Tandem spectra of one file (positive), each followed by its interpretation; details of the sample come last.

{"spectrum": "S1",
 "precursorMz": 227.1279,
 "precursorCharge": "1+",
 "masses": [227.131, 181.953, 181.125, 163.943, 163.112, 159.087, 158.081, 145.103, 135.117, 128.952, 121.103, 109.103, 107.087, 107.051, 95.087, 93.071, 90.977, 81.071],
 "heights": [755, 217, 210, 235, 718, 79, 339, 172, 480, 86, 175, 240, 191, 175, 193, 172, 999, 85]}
Neutral losses: CH2O2 + H2O to 163.112, C5H8O4 to 95.087. Small ions: 163.112 C11H15O+, 135.117 C10H15+. No formula scored well. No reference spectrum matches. Elutes at 203 s.

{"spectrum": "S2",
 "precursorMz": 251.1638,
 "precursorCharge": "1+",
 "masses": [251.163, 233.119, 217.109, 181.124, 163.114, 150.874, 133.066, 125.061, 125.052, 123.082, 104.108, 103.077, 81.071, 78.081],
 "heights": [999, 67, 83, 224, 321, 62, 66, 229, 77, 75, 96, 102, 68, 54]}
Ion formula C15H23O3+; adduct and structure open. This scan alone may not settle the call. Elutes at 214 s.

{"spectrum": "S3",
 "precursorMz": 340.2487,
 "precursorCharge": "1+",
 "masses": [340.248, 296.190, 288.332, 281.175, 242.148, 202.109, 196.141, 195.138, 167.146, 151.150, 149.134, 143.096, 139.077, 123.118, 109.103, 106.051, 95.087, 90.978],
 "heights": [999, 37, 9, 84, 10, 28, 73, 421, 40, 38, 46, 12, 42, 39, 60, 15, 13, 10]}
Neutral losses: C3H9N to 281.175. Ranked ion formulas (unconfirmed): C19H34NO4+ (score 0.15, explains 27%). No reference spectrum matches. Elutes at 208 s.

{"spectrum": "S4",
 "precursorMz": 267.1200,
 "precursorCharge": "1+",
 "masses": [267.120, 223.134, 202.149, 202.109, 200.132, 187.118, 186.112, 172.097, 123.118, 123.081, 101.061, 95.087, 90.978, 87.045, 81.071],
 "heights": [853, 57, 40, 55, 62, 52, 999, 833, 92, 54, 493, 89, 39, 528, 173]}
Best ion formula, uncertain: C12H20NaO5+. This spectrum alone may not be enough to confirm it. Much of the strong signal is not assigned to this ion. Elutes at 216 s.

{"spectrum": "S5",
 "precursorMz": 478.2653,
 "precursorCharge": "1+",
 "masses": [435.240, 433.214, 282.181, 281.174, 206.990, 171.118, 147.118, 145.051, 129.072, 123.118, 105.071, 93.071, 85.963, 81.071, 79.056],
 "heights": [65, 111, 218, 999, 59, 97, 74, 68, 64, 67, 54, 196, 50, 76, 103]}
Ion formula C22H40NO10+; adduct and structure open. This scan alone may not settle the call. Elutes at 204 s.

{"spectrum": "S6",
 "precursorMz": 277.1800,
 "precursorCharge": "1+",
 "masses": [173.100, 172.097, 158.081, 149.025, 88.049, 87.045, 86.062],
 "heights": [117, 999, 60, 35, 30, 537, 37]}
Best ion formula, uncertain: C17H25O3+. This scan alone may not settle the call. Much of the strong signal is not assigned to this ion. Elutes at 209 s.

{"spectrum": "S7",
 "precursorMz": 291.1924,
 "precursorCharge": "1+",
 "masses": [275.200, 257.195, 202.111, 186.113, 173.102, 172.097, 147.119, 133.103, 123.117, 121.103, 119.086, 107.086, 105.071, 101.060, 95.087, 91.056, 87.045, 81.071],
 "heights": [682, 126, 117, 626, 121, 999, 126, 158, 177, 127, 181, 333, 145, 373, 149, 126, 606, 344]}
Small ions: 172.097 C8H14NO3+, 123.117 C9H15+, 107.086 C8H11+, 101.060 C5H9O2+, 87.045 C4H7O2+, 81.071 C6H9+. No formula scored well. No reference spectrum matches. Elutes at 216 s.

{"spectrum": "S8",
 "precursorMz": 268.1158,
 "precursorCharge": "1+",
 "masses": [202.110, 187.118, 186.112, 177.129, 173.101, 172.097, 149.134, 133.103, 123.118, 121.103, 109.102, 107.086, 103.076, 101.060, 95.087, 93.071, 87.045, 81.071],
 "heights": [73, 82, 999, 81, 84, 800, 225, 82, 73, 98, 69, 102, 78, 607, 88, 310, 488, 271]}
Best ion formula, uncertain: C11H19NNaO5+. Another ion of the same compound would help confirm this. Elutes at 210 s.
Peaks:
- 87.045 = C4H7O2+
- 93.071 = C7H9+
- 95.087 = C7H11+
- 101.060 = C5H9O2+
- 103.076 = C5H11O2+
- 107.086 = C8H11+
- 109.102 = C8H13+
- 123.118 = C9H15+
- 172.097 = C8H14NO3+ (C3H5NaO2 lost)
- 186.112 = C9H16NO3+ (C2H3NaO2 lost)

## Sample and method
Source: Zea mays
MS platform: Q-Exactive
Health: healthy
Method: Q-Exactive LC-MS/MS
Title: 3D-Maize I
Tags: Maize, Metabolomics, LC-MS/MS
